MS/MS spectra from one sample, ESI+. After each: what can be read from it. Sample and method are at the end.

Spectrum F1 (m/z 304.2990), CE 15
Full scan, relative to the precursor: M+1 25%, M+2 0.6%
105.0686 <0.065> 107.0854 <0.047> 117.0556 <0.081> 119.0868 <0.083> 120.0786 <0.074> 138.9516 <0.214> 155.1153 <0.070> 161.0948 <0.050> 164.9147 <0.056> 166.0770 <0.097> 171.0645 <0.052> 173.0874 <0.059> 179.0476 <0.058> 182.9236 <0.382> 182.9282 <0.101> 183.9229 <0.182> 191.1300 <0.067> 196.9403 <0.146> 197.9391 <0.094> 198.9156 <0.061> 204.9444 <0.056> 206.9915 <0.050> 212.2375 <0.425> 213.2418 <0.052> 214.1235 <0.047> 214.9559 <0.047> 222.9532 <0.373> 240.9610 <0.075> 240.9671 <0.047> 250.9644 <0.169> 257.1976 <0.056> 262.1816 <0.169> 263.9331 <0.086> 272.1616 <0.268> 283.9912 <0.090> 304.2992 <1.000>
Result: Tentative composition C21H38N+. Much of the strong signal is not assigned to this ion. RT 823 s.

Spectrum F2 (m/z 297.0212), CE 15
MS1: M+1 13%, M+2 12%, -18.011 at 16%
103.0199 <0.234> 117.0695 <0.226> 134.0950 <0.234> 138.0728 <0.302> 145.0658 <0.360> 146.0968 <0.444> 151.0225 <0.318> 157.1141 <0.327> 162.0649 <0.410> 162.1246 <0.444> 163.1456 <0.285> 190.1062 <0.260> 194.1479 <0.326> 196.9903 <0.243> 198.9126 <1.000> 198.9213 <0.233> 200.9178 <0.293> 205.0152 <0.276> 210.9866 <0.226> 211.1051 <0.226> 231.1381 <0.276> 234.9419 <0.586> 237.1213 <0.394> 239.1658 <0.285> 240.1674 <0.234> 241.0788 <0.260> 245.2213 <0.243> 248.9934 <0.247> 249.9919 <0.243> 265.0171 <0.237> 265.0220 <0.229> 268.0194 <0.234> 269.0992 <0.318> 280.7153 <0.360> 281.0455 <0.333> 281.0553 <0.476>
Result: No confident formula. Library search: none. RT 839 s.

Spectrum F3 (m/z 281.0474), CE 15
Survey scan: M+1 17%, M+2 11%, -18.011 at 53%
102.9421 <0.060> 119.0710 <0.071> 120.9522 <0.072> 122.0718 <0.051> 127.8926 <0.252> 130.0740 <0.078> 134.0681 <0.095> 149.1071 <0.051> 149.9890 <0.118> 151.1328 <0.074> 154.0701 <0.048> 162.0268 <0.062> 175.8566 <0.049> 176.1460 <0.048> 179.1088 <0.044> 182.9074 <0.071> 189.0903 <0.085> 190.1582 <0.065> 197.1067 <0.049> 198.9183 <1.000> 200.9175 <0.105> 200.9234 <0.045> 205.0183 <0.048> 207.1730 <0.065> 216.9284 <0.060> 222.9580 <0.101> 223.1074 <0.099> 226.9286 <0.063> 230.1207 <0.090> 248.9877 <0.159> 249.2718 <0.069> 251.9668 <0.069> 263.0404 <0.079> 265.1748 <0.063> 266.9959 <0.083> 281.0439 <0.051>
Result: No confident formula. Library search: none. RT 834 s.

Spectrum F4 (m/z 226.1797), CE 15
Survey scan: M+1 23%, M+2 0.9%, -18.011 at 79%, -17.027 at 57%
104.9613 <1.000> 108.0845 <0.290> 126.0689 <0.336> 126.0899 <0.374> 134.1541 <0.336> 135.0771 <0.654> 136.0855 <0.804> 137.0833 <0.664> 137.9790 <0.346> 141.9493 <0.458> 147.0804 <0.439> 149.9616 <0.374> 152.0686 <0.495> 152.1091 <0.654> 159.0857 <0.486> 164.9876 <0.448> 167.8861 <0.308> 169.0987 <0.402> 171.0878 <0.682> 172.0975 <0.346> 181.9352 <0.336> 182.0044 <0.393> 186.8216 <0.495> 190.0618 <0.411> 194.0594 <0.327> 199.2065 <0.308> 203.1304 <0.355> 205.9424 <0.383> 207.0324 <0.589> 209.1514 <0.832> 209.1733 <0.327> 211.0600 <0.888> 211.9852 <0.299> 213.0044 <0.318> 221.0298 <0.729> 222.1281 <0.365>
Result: Tentative composition C13H24NO2+. Much of the strong signal is not assigned to this ion. RT 829 s.

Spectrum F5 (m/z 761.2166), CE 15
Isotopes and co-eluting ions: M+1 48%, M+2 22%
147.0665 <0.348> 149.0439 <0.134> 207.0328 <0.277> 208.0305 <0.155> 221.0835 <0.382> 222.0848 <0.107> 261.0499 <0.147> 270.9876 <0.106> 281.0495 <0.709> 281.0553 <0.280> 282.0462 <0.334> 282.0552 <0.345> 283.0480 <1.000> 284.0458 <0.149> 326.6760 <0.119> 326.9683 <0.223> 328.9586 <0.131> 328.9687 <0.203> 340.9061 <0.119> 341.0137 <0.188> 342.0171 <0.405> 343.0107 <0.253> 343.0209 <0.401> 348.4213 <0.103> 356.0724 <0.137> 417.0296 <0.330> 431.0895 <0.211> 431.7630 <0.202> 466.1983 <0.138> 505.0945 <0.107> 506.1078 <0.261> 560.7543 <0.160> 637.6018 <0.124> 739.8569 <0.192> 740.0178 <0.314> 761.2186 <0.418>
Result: Likely siloxane background ion. This scan alone may not settle the call. RT 825 s.

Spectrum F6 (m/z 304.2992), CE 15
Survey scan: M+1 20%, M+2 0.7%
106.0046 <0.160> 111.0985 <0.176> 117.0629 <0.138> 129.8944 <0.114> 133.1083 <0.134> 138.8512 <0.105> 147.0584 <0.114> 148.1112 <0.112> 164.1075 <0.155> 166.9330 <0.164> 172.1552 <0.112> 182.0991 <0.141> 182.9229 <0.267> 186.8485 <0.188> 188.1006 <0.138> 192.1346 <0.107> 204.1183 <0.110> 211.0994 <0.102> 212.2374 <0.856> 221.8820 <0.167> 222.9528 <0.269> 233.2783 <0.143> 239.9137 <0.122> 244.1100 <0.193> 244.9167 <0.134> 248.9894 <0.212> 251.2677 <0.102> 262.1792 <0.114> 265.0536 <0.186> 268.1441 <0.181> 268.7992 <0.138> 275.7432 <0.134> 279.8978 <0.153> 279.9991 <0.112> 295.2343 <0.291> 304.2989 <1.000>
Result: Tentatively Benzododecinium, CCCCCCCCCCCC[N+](C)(C)Cc1ccccc1 or a related isomer (C21H38N, [M]+). Much of the strong signal is not assigned to this ion. RT 858 s.

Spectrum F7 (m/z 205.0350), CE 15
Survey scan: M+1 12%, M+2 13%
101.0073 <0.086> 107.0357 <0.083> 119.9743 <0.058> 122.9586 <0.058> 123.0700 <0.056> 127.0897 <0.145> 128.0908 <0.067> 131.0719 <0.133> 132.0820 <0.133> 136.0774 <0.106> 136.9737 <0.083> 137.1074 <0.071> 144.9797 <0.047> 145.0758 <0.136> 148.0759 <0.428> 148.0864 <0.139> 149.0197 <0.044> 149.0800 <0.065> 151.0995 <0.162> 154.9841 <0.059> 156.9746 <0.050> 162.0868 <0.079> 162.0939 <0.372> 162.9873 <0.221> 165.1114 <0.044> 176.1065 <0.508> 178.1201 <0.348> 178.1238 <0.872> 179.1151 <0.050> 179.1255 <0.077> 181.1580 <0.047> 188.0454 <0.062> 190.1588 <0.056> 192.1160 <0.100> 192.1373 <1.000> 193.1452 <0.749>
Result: No confident formula. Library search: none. RT 860 s.

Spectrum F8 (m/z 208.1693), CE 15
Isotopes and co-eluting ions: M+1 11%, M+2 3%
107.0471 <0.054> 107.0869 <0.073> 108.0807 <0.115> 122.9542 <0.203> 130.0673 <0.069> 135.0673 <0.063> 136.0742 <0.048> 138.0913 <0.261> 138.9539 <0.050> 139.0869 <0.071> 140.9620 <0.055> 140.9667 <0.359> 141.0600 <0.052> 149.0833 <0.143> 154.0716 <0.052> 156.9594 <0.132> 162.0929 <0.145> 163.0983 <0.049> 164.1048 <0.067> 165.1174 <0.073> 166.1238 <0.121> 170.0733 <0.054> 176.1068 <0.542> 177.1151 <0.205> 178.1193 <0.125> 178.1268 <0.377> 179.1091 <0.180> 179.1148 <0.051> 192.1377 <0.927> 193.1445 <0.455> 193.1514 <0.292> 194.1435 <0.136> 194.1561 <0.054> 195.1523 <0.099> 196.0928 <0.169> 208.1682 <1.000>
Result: Tentative composition C13H22NO+. RT 859 s.

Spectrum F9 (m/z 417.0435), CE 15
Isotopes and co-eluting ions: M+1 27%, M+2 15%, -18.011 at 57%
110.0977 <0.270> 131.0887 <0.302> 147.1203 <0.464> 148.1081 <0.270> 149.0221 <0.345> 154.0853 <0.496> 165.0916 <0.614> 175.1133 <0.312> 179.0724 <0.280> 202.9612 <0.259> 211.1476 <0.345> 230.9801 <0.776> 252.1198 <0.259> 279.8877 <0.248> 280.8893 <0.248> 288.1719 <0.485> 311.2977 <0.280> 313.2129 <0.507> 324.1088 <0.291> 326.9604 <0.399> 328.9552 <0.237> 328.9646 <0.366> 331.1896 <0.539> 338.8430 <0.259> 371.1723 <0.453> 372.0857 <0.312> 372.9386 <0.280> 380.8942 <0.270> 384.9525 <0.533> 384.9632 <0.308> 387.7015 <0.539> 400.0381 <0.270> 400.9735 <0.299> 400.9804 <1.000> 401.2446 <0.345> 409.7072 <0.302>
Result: Small ions: 148.1081 C5H14N3O2+, 110.0977 C7H12N+. No confident formula. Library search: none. RT 848 s.

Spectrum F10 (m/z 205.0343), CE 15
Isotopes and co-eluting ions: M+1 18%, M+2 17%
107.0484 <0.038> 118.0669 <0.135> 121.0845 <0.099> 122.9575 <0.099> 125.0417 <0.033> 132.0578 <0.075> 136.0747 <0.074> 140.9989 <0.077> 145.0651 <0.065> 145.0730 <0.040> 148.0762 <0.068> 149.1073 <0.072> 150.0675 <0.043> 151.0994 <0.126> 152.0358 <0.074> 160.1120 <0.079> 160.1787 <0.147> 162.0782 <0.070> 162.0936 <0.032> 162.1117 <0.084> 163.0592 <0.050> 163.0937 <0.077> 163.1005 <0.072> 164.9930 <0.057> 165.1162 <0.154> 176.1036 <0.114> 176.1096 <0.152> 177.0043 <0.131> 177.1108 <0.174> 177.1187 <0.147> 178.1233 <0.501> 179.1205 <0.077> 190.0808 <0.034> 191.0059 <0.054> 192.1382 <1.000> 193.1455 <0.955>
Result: Neutral losses: C2H4 to 177.0043. No confident formula. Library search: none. RT 827 s.

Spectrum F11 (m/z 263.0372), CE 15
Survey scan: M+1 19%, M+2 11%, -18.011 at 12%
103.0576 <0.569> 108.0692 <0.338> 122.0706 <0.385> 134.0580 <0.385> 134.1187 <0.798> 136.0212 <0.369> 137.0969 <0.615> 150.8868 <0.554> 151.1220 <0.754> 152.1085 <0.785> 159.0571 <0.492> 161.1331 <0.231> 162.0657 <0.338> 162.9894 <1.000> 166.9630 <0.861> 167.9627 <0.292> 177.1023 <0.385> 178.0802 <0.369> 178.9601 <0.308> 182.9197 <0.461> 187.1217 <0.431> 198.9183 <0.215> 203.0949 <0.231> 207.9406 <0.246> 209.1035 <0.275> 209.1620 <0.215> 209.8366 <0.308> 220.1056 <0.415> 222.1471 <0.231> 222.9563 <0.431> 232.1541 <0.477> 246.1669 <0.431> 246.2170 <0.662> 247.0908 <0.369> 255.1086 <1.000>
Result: No confident formula. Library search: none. RT 854 s.

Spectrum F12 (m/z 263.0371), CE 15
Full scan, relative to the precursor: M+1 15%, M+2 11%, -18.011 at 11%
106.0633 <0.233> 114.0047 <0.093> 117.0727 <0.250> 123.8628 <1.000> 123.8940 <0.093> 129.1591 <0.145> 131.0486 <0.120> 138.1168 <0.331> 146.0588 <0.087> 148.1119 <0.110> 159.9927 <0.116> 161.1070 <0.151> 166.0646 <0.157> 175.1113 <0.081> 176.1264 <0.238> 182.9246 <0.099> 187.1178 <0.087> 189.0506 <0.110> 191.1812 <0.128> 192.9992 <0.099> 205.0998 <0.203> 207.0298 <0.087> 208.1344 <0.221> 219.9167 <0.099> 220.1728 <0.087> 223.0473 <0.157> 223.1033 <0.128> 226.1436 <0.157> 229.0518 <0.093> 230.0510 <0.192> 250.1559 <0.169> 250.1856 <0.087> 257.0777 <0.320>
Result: No confident formula. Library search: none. RT 822 s.

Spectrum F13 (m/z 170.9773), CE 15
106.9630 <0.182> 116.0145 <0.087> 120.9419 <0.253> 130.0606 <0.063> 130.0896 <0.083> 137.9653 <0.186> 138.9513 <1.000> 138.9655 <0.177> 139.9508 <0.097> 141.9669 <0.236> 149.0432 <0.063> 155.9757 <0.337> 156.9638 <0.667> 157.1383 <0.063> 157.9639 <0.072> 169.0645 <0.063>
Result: Likely inorganic or metal-containing ion. The spectrum may be mixed. RT 848 s.

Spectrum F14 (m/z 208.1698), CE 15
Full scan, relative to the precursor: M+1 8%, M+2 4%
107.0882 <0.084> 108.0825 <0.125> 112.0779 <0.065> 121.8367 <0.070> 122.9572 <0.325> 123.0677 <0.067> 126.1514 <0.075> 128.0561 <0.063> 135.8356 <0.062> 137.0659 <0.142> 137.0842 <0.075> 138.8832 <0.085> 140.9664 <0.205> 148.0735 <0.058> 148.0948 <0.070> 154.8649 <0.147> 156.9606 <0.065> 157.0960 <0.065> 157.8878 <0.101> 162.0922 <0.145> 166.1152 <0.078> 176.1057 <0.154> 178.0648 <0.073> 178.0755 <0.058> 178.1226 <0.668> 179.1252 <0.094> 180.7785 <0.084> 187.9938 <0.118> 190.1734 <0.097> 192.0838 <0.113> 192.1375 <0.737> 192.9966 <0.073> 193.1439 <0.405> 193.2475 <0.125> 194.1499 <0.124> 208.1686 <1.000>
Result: Tentative composition C13H22NO+. This scan alone may not settle the call. RT 841 s.

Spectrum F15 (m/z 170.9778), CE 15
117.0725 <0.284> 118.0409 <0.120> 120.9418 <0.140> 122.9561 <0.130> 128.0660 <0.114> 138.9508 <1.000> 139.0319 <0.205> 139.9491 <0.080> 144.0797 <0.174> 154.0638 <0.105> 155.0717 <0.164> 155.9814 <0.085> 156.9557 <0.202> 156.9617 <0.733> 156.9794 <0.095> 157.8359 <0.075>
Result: Likely inorganic or metal-containing ion. The spectrum may be mixed. RT 815 s.

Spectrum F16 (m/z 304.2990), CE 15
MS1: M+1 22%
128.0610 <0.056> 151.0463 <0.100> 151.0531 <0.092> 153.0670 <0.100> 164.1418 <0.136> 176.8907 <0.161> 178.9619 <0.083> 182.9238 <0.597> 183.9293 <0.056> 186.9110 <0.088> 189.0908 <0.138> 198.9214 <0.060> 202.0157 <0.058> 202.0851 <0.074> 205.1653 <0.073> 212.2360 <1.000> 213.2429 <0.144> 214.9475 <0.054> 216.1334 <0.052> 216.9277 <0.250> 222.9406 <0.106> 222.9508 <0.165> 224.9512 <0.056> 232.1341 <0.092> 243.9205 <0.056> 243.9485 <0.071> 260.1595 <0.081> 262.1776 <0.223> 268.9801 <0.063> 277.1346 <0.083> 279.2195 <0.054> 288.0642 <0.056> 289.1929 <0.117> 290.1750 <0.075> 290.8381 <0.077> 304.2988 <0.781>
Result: Tentative composition C21H38N+. Much of the strong signal is not assigned to this ion. RT 840 s.

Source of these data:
MS platform: Waters SYNAPT G2-S
